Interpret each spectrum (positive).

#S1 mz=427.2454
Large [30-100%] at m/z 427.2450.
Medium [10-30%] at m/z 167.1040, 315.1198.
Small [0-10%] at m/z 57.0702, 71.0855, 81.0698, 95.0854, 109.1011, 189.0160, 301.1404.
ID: C24H36NaO5+; most likely C24H36O5 as [M+Na]+. No structure assigned. (p = 0.80). Retention 475 s.
Peaks:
- 57.0702: C4H9+
- 71.0855: C5H11+
- 81.0698: C6H9+
- 95.0854: C7H11+
- 109.1011: C8H13+
- 167.1040: C8H16NaO2+
- 189.0160: C8H6NaO4+
- 301.1404: C16H22NaO4+ (loss of C8H14O)
- 315.1198: C16H20NaO5+ (loss of C8H16)
- 427.2450: C24H36NaO5+ precursor

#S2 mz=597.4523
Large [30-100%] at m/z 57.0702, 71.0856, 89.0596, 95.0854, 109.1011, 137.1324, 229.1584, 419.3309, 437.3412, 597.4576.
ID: Fragments with one fitting formula: 137.1324 C10H17+, 109.1011 C8H13+, 95.0854 C7H11+, 89.0596 C4H9O2+, 71.0856 C5H11+, 57.0702 C4H9+. Retention 478 s.

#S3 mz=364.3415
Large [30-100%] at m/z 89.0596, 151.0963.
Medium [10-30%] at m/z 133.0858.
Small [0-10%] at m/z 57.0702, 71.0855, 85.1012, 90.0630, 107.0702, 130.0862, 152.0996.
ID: Tentatively 2-[2-(2-tetradecoxyethoxy)ethoxy]ethanol, CCCCCCCCCCCCCCOCCOCCOCCO or a related isomer (C20H42O4, [M+NH4]+). Class: Organooxygen compounds. (p = 0.59). Retention 480 s.
Ranked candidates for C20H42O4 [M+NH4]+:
- 2-[2-(2-tetradecoxyethoxy)ethoxy]ethanol, CCCCCCCCCCCCCCOCCOCCOCCO (0.59)
- none of these (0.41)
Peaks:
- 107.0702: C4H11O3+
- 151.0963: C6H15O4+

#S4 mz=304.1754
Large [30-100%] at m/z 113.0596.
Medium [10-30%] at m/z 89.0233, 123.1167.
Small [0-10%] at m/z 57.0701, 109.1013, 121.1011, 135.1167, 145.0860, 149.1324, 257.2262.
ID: C14H26NO6+; most likely C14H22O6 as [M+NH4]+. No structure assigned. (p = 0.89). Retention 460 s.
Ranked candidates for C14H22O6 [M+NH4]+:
- C=C(C)C(=O)OCCOCCOCCOC(=O)C(=C)C (0.44)
- C=C(C)C(=O)OCCOC(=O)C(=O)OCCCCCC (in silico) (0.03)
- none of these (0.53)
Peaks:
- 57.0701: C4H9+
- 89.0233: C3H5O3+
- 109.1013: C8H13+ (loss of C6H13NO6)
- 113.0596: C6H9O2+ (loss of C8H17NO4)
- 121.1011: C9H13+ (loss of C5H13NO6)
- 123.1167: C9H15+ (loss of C5H11NO6)
- 135.1167: C10H15+ (loss of C4H11NO6)
- 145.0860: C7H13O3+ (loss of C7H13NO3)
- 149.1324: C11H17+ (loss of C3H9NO6)

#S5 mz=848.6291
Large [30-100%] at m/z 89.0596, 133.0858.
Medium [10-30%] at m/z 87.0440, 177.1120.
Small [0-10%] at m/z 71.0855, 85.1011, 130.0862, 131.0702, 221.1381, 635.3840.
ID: Tentative composition C42H90NO15+. (p = 0.58). Retention 466 s.
Ranked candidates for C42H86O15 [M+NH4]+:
- CCCCCCCCCCCCCCOCCOCCOCCOCCOCCOCCOCCOCCOCCOCCOCCOCCOCCOCCO (0.46)
- none of these (0.54)
Peaks:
- 71.0855: C5H11+
- 85.1011: C6H13+
- 87.0440: C4H7O2+
- 89.0596: C4H9O2+
- 131.0702: C6H11O3+
- 133.0858: C6H13O3+
- 177.1120: C8H17O4+
- 221.1381: C10H21O5+
- 635.3840: C28H59O15+

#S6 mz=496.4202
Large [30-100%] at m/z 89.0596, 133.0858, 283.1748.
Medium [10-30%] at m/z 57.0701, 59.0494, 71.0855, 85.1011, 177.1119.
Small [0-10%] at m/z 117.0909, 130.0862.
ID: C26H58NO7+; most likely C26H54O7 as [M+NH4]+. No structure assigned. (p = 0.88). Retention 475 s.
Ranked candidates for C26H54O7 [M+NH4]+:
- 3,6,9,12,15,18-Hexaoxadotriacontan-1-ol, CCCCCCCCCCCCCCOCCOCCOCCOCCOCCOCCO (0.30)
- CCCCCCCCCCCCC(C)OCCOCCOCCOCCOCCOCCO (in silico) (0.07)
- none of these (0.63)
Peaks:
- 57.0701: C4H9+
- 59.0494: C3H7O+
- 71.0855: C5H11+
- 85.1011: C6H13+
- 117.0909: C6H13O2+
- 283.1748: C12H27O7+

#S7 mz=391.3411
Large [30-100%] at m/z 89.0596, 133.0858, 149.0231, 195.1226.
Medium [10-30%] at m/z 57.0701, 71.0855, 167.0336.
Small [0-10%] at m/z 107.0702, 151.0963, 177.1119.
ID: Tentatively 2-[2-[2-(2-tetradecoxyethoxy)ethoxy]ethoxy]ethanol, CCCCCCCCCCCCCCOCCOCCOCCOCCO or a related isomer (C22H46O5, [M+H]+). Class: Organooxygen compounds. (p = 0.65). Retention 480 s.
Ranked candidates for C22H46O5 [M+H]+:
- 2-[2-[2-(2-tetradecoxyethoxy)ethoxy]ethoxy]ethanol, CCCCCCCCCCCCCCOCCOCCOCCOCCO (0.65)
- none of these (0.35)
Peaks:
- 57.0701: C4H9+
- 71.0855: C5H11+
- 107.0702: C4H11O3+
- 151.0963: C6H15O4+
- 195.1226: C8H19O5+ (loss of C14H28)

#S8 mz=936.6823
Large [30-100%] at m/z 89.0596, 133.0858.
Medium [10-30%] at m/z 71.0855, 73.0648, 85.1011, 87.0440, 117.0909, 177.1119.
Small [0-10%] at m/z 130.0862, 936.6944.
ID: Tentatively CCCCCCCCCCCCCCOCCOCCOCCOCCOCCOCCOCCOCCOCCOCCOCCOCCOCCOCCOCCOCCO or a related isomer (C46H94O17, [M+NH4]+). Class: Organooxygen compounds. (p = 0.52). Retention 470 s.
Ranked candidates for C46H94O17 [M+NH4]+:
- CCCCCCCCCCCCCCOCCOCCOCCOCCOCCOCCOCCOCCOCCOCCOCCOCCOCCOCCOCCOCCO (0.41)
- none of these (0.59)
Peaks:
- 71.0855: C5H11+
- 73.0648: C4H9O+
- 85.1011: C6H13+
- 87.0440: C4H7O2+
- 89.0596: C4H9O2+
- 117.0909: C6H13O2+
- 133.0858: C6H13O3+
- 177.1119: C8H17O4+

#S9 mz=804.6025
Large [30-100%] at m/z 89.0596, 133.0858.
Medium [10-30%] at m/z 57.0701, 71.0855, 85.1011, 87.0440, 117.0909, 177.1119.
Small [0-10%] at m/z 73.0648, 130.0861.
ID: Tentatively CCCCCCCCCCCCCCOCCOCCOCCOCCOCCOCCOCCOCCOCCOCCOCCOCCOCCO or a related isomer (C40H82O14, [M+NH4]+). Class: Organooxygen compounds. (p = 0.50). Retention 479 s.
Ranked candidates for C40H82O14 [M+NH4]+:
- CCCCCCCCCCCCCCOCCOCCOCCOCCOCCOCCOCCOCCOCCOCCOCCOCCOCCO (0.50)
- none of these (0.50)
Peaks:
- 57.0701: C4H9+
- 71.0855: C5H11+
- 73.0648: C4H9O+
- 85.1011: C6H13+
- 87.0440: C4H7O2+
- 89.0596: C4H9O2+
- 117.0909: C6H13O2+
- 133.0858: C6H13O3+
- 177.1119: C8H17O4+

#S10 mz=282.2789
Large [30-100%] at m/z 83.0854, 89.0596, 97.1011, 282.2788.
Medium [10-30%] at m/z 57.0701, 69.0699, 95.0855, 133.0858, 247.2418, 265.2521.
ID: The ion is C18H36NO+. Class: Fatty Acyls. (p = 1.00). Retention 477 s.
Peaks:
- 57.0701: C4H9+
- 69.0699: C5H9+
- 83.0854: C6H11+ (loss of C12H25NO)
- 95.0855: C7H11+ (loss of C11H25NO)
- 97.1011: C7H13+ (loss of C11H23NO)
- 247.2418: C18H31+ (loss of H2O + NH3)
- 265.2521: C18H33O+ (loss of NH3)
- 282.2788: C18H36NO+ precursor

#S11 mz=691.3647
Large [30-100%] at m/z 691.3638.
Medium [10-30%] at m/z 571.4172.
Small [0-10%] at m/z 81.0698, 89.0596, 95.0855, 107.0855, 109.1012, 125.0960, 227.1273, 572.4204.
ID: Fragments with one fitting formula: 125.0960 C8H13O+, 109.1012 C8H13+, 107.0855 C8H11+, 95.0855 C7H11+, 89.0596 C4H9O2+, 81.0698 C6H9+. Retention 468 s.

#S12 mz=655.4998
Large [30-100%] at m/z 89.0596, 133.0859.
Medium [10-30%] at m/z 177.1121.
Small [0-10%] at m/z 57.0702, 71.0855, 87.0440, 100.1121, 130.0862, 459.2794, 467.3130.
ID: Tentatively CCCCCCCCCCCCCCOCCOCCOCCOCCOCCOCCOCCOCCOCCOCCO or a related isomer (C34H70O11, [M+H]+). Class: Organooxygen compounds. (p = 0.52). Retention 472 s.
Ranked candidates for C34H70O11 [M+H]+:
- CCCCCCCCCCCCCCOCCOCCOCCOCCOCCOCCOCCOCCOCCOCCO (0.52)
- none of these (0.48)
Peaks:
- 57.0702: C4H9+
- 71.0855: C5H11+
- 87.0440: C4H7O2+
- 89.0596: C4H9O2+
- 133.0859: C6H13O3+
- 177.1121: C8H17O4+
- 459.2794: C20H43O11+ (loss of C14H28)

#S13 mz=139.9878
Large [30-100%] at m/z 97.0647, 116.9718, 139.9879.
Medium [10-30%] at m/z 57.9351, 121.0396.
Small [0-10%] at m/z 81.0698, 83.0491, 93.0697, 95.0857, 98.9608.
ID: Likely inorganic or metal-containing ion. This scan alone may not settle the call. (p = 0.78). Retention 466 s.

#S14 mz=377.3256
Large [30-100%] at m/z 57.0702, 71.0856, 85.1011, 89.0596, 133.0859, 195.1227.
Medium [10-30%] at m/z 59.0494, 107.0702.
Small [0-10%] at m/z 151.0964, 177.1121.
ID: Tentatively 2-[2-[2-(2-tridecoxyethoxy)ethoxy]ethoxy]ethanol, CCCCCCCCCCCCCOCCOCCOCCOCCO or a related isomer (C21H44O5, [M+H]+). Class: Organooxygen compounds. (p = 0.58). Retention 461 s.
Ranked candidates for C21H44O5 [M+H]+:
- 2-[2-[2-(2-tridecoxyethoxy)ethoxy]ethoxy]ethanol, CCCCCCCCCCCCCOCCOCCOCCOCCO (0.58)
- none of these (0.42)
Peaks:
- 57.0702: C4H9+
- 59.0494: C3H7O+
- 71.0856: C5H11+
- 85.1011: C6H13+
- 107.0702: C4H11O3+
- 151.0964: C6H15O4+
- 195.1227: C8H19O5+ (loss of C13H26)

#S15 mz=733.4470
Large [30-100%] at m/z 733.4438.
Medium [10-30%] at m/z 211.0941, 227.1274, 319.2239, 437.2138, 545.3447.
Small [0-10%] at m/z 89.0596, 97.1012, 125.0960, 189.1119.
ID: Fragments with one fitting formula: 125.0960 C8H13O+, 97.1012 C7H13+, 89.0596 C4H9O2+. Retention 482 s.

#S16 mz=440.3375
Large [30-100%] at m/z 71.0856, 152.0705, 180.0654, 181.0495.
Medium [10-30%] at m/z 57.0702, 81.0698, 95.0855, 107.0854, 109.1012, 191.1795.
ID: C25H46NO5+; most likely C25H45NO5 as [M+H]+. No structure assigned. (p = 0.80). Retention 483 s.
Peaks:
- 57.0702: C4H9+
- 71.0856: C5H11+
- 81.0698: C6H9+
- 95.0855: C7H11+
- 107.0854: C8H11+
- 109.1012: C8H13+
- 152.0705: C8H10NO2+
- 180.0654: C9H10NO3+
- 181.0495: C9H9O4+
- 191.1795: C14H23+

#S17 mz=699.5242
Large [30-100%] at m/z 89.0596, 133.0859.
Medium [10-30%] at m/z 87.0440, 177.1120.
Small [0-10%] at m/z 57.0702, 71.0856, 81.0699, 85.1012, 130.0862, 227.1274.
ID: Tentatively CCCCCCCCCCCCCCOCCOCCOCCOCCOCCOCCOCCOCCOCCOCCOCCO or a related isomer (C36H74O12, [M+H]+). Class: Organooxygen compounds. (p = 0.58). Retention 471 s.
Ranked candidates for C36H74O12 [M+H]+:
- CCCCCCCCCCCCCCOCCOCCOCCOCCOCCOCCOCCOCCOCCOCCOCCO (0.58)
- none of these (0.42)
Peaks:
- 57.0702: C4H9+
- 71.0856: C5H11+
- 85.1012: C6H13+
- 87.0440: C4H7O2+
- 89.0596: C4H9O2+
- 133.0859: C6H13O3+
- 177.1120: C8H17O4+
- 227.1274: C12H19O4+

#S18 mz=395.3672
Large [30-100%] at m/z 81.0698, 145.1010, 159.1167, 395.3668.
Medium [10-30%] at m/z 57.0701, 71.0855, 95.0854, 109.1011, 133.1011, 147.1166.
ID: C29H47+; most likely C29H50O2 as [M+H-2H2O]+. No structure assigned. Class: Steroids and steroid derivatives. (p = 0.86). Retention 470 s.
Peaks:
- 57.0701: C4H9+
- 71.0855: C5H11+
- 81.0698: C6H9+
- 95.0854: C7H11+
- 109.1011: C8H13+
- 133.1011: C10H13+
- 145.1010: C11H13+
- 147.1166: C11H15+
- 159.1167: C12H15+
- 395.3668: C29H47+ precursor

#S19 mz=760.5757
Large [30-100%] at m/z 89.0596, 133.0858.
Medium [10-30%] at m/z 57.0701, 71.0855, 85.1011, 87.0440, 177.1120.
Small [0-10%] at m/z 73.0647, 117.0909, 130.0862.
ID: Tentatively CCCCCCCCCCCCCCOCCOCCOCCOCCOCCOCCOCCOCCOCCOCCOCCOCCO or a related isomer (C38H78O13, [M+NH4]+). Class: Organooxygen compounds. (p = 0.52). Retention 478 s.
Ranked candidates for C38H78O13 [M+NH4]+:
- CCCCCCCCCCCCCCOCCOCCOCCOCCOCCOCCOCCOCCOCCOCCOCCOCCO (0.52)
- none of these (0.48)
Peaks:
- 57.0701: C4H9+
- 71.0855: C5H11+
- 73.0647: C4H9O+
- 85.1011: C6H13+
- 87.0440: C4H7O2+
- 89.0596: C4H9O2+
- 117.0909: C6H13O2+
- 133.0858: C6H13O3+
- 177.1120: C8H17O4+

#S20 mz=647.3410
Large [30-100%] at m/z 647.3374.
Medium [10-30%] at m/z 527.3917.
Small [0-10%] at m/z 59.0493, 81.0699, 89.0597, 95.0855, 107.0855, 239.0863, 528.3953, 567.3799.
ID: Fragments with one fitting formula: 107.0855 C8H11+, 95.0855 C7H11+, 89.0597 C4H9O2+, 81.0699 C6H9+, 59.0493 C3H7O+. Retention 465 s.

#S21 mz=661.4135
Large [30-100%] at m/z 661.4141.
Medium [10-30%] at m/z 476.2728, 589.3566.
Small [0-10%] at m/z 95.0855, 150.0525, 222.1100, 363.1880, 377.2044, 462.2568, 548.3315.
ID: C33H58N4NaO8+; most likely C33H58N4O8 as [M+Na]+. No structure assigned. Class: Peptidomimetics. (p = 0.82). Retention 462 s.
Ranked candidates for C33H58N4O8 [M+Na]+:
- Sporidesmolide-I, CC(C)CC1N=C(O)C(C(C)C)N=C(O)C(C(C)C)OC(=O)C(CC(C)C)N(C)C(=O)C(C(C)C)N=C(O)C(C(C)C)OC1=O (0.15)
- CC(C)CC1NC(=O)C(C(C)C)NC(=O)CC(C)COC(=O)C(CC(C)C)N(C)C(=O)C(C(C)C)NC(=O)C(C(C)C)OC1=O (0.14)
- none of these (0.71)
Peaks:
- 95.0855: C7H11+
- 150.0525: C6H9NNaO2+
- 222.1100: C10H17NNaO3+
- 377.2044: C18H30N2NaO5+
- 462.2568: C22H37N3NaO6+ (loss of C11H21NO2)
- 476.2728: C23H39N3NaO6+ (loss of C10H19NO2)
- 589.3566: C29H50N4NaO7+ (loss of C4H8O)
- 661.4141: C33H58N4NaO8+ precursor

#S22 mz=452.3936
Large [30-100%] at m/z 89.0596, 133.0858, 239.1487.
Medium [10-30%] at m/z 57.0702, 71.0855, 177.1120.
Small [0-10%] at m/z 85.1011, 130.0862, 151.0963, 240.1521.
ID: Likely CCCCCCCCCCCCCCOCCOCCOCCOCCOCCO or a close isomer (C24H50O6, [M+NH4]+). Class: Organooxygen compounds. (p = 0.73). Retention 477 s.
Ranked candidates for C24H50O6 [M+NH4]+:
- CCCCCCCCCCCCCCOCCOCCOCCOCCOCCO (0.73)
- none of these (0.27)
Peaks:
- 57.0702: C4H9+
- 71.0855: C5H11+
- 85.1011: C6H13+
- 151.0963: C6H15O4+
- 239.1487: C10H23O6+

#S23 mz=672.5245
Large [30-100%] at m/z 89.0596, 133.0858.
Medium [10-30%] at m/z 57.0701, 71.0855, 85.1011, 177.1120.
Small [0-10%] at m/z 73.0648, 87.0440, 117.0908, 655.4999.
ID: Tentatively CCCCCCCCCCCCCCOCCOCCOCCOCCOCCOCCOCCOCCOCCOCCO or a related isomer (C34H70O11, [M+NH4]+). Class: Organooxygen compounds. (p = 0.59). Retention 481 s.
Ranked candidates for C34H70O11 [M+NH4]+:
- CCCCCCCCCCCCCCOCCOCCOCCOCCOCCOCCOCCOCCOCCOCCO (0.59)
- none of these (0.41)
Peaks:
- 57.0701: C4H9+
- 71.0855: C5H11+
- 73.0648: C4H9O+
- 85.1011: C6H13+
- 87.0440: C4H7O2+
- 89.0596: C4H9O2+
- 117.0908: C6H13O2+
- 133.0858: C6H13O3+
- 177.1120: C8H17O4+
- 655.4999: C34H71O11+ (loss of NH3)

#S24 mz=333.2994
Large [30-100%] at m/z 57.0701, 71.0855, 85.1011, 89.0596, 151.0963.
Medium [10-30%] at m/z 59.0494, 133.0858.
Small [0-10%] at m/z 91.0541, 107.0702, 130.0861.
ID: Tentatively 2-[2-(2-tridecoxyethoxy)ethoxy]ethanol, CCCCCCCCCCCCCOCCOCCOCCO or a related isomer (C19H40O4, [M+H]+). Class: Organooxygen compounds. (p = 0.55). Retention 468 s.
Ranked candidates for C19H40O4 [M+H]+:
- 2-[2-(2-tridecoxyethoxy)ethoxy]ethanol, CCCCCCCCCCCCCOCCOCCOCCO (0.55)
- 2-[2-[2-(11-methyldodecoxy)ethoxy]ethoxy]ethanol, CC(C)CCCCCCCCCCOCCOCCOCCO (0.06)
- none of these (0.39)
Peaks:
- 57.0701: C4H9+
- 59.0494: C3H7O+
- 71.0855: C5H11+
- 85.1011: C6H13+
- 91.0541: C7H7+
- 107.0702: C4H11O3+
- 151.0963: C6H15O4+ (loss of C13H26)

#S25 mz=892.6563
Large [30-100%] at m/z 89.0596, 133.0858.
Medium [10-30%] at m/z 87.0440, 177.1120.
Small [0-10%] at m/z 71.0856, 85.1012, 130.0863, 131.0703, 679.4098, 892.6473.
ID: Tentatively CCCCCCCCCCCCCCOCCOCCOCCOCCOCCOCCOCCOCCOCCOCCOCCOCCOCCOCCOCCO or a related isomer (C44H90O16, [M+NH4]+). (p = 0.52). Retention 466 s.
Ranked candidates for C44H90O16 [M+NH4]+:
- CCCCCCCCCCCCCCOCCOCCOCCOCCOCCOCCOCCOCCOCCOCCOCCOCCOCCOCCOCCO (0.33)
- none of these (0.67)
Peaks:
- 71.0856: C5H11+
- 85.1012: C6H13+
- 87.0440: C4H7O2+
- 89.0596: C4H9O2+
- 131.0703: C6H11O3+
- 133.0858: C6H13O3+
- 177.1120: C8H17O4+
- 679.4098: C30H63O16+
- 892.6473: C44H94NO16+ precursor

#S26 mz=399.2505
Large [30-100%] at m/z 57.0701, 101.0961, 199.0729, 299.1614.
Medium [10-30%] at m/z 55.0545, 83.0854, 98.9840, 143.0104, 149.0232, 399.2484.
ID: [M+H]+ of C18H39O7P, probably Tri(butoxyethyl)phosphate, CCCCOCCOP(=O)(OCCOCCCC)OCCOCCCC. Class: Organic phosphoric acids and derivatives. (p = 0.78). Retention 470 s.
Ranked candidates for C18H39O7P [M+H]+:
- Tri(butoxyethyl)phosphate, CCCCOCCOP(=O)(OCCOCCCC)OCCOCCCC (0.78)
- none of these (0.22)
Peaks:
- 55.0545: C4H7+
- 57.0701: C4H9+ from *CCCC
- 83.0854: C6H11+
- 98.9840: H4O4P+
- 101.0961: C6H13O+ from *CCOCCCC
- 143.0104: C2H8O5P+
- 199.0729: C6H16O5P+
- 299.1614: C12H28O6P+ from *OP(=O)(OCCOCCCC)OCCOCCCC
- 399.2484: C18H40O7P+ precursor

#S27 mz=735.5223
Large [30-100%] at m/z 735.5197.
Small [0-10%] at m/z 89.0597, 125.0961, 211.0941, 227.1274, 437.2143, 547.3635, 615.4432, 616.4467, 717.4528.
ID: Tentative composition C37H76NaO12+. This scan alone may not settle the call. (p = 0.73). Retention 472 s.
Ranked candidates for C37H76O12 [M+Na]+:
- CCCCCCCCCCCCCCCOCCOCCOCCOCCOCCOCCOCCOCCOCCOCCOCCO (0.16)
- none of these (0.84)
Peaks:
- 89.0597: C4H9O2+
- 125.0961: C8H13O+
- 227.1274: C12H19O4+
- 615.4432: C32H64NaO9+ (loss of C5H12O3)
- 735.5197: C37H76NaO12+ precursor

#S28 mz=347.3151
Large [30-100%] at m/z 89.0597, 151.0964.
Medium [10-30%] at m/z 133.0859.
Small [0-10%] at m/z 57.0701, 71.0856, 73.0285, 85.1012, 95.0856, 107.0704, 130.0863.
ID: Likely 2-[2-(2-tetradecoxyethoxy)ethoxy]ethanol, CCCCCCCCCCCCCCOCCOCCOCCO or a close isomer (C20H42O4, [M+H]+). Class: Organooxygen compounds. (p = 0.73). Retention 482 s.
Ranked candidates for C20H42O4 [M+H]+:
- 2-[2-(2-tetradecoxyethoxy)ethoxy]ethanol, CCCCCCCCCCCCCCOCCOCCOCCO (0.73)
- none of these (0.27)
Peaks:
- 57.0701: C4H9+
- 71.0856: C5H11+
- 73.0285: C3H5O2+
- 85.1012: C6H13+
- 107.0704: C4H11O3+
- 151.0964: C6H15O4+ (loss of C14H28)

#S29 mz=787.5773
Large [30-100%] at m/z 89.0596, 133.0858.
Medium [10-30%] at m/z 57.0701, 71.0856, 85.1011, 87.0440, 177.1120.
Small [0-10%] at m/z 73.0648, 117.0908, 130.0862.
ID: Tentatively CCCCCCCCCCCCCCOCCOCCOCCOCCOCCOCCOCCOCCOCCOCCOCCOCCOCCO or a related isomer (C40H82O14, [M+H]+). (p = 0.52). Retention 475 s.
Ranked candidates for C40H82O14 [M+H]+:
- CCCCCCCCCCCCCCOCCOCCOCCOCCOCCOCCOCCOCCOCCOCCOCCOCCOCCO (0.41)
- none of these (0.59)
Peaks:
- 57.0701: C4H9+
- 71.0856: C5H11+
- 73.0648: C4H9O+
- 85.1011: C6H13+
- 87.0440: C4H7O2+
- 89.0596: C4H9O2+
- 117.0908: C6H13O2+
- 133.0858: C6H13O3+
- 177.1120: C8H17O4+

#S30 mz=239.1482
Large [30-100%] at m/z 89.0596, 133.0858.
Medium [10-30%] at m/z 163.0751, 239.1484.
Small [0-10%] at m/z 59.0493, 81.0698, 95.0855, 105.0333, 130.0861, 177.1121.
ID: Likely pentaethylene glycol, OCCOCCOCCOCCOCCO or a close isomer (C10H22O6, [M+H]+). Class: Organooxygen compounds. (p = 0.71). Retention 480 s.
Ranked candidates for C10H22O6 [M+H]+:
- pentaethylene glycol, OCCOCCOCCOCCOCCO (0.32)
- none of these (0.68)
Peaks:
- 59.0493: C3H7O+ (loss of C7H16O5)
- 81.0698: C6H9+ (loss of C4H14O6)
- 89.0596: C4H9O2+ (loss of C6H14O4)
- 95.0855: C7H11+ (loss of C3H12O6)
- 105.0333: C7H5O+ (loss of C3H18O5)
- 133.0858: C6H13O3+ (loss of C4H10O3)
- 177.1121: C8H17O4+ (loss of C2H6O2)
- 239.1484: C10H23O6+ precursor

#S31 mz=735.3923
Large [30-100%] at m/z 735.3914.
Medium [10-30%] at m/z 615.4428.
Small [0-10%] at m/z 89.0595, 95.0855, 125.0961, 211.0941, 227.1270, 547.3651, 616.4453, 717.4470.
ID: Fragments with one fitting formula: 125.0961 C8H13O+, 95.0855 C7H11+, 89.0595 C4H9O2+. Retention 468 s.

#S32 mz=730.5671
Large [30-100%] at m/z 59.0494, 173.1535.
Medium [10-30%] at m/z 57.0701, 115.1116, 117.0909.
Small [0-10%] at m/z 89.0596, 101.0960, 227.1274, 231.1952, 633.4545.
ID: C37H80NO12+; most likely C37H76O12 as [M+NH4]+. No structure assigned. Class: Organooxygen compounds. (p = 0.79). Retention 471 s.
Ranked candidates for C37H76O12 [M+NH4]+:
- CCCCOCC(C)OCC(C)OCC(C)OCC(C)OCC(C)OCC(C)OCC(C)OCC(C)OCC(C)OCC(C)OCC(C)O (0.20)
- CCCCOC(C)COC(C)COC(C)COC(C)COC(C)COC(C)COC(C)COC(C)COC(C)COC(C)COC(C)CO (0.11)
- none of these (0.69)
Peaks:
- 57.0701: C4H9+
- 59.0494: C3H7O+
- 115.1116: C7H15O+
- 117.0909: C6H13O2+
- 173.1535: C10H21O2+
- 231.1952: C13H27O3+

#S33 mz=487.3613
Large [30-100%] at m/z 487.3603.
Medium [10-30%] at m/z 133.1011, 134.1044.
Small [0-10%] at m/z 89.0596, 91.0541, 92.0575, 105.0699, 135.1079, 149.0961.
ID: Tentative composition C25H52NaO7+. Another ion of the same compound would help confirm this. (p = 0.60). Retention 458 s.
Peaks:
- 91.0541: C7H7+
- 133.1011: C10H13+
- 487.3603: C25H52NaO7+ precursor

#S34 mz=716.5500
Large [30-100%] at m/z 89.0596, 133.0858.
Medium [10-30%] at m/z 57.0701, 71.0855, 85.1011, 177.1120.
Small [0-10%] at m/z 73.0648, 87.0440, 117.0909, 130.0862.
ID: Tentatively CCCCCCCCCCCCCCOCCOCCOCCOCCOCCOCCOCCOCCOCCOCCOCCO or a related isomer (C36H74O12, [M+NH4]+). Class: Organooxygen compounds. (p = 0.55). Retention 479 s.
Ranked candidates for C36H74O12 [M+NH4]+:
- CCCCCCCCCCCCCCOCCOCCOCCOCCOCCOCCOCCOCCOCCOCCOCCO (0.55)
- none of these (0.45)
Peaks:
- 57.0701: C4H9+
- 71.0855: C5H11+
- 73.0648: C4H9O+
- 85.1011: C6H13+
- 87.0440: C4H7O2+
- 89.0596: C4H9O2+
- 117.0909: C6H13O2+
- 133.0858: C6H13O3+
- 177.1120: C8H17O4+

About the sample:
Source given for the study: built environment
Instrument: Q Exactive
Sample metadata: method: C18 positive ESI Q Exactive Plus; setting: teaching building; extract: 50% ethanol; surface location: floor_by_exit; material: rubber surface swab
Title: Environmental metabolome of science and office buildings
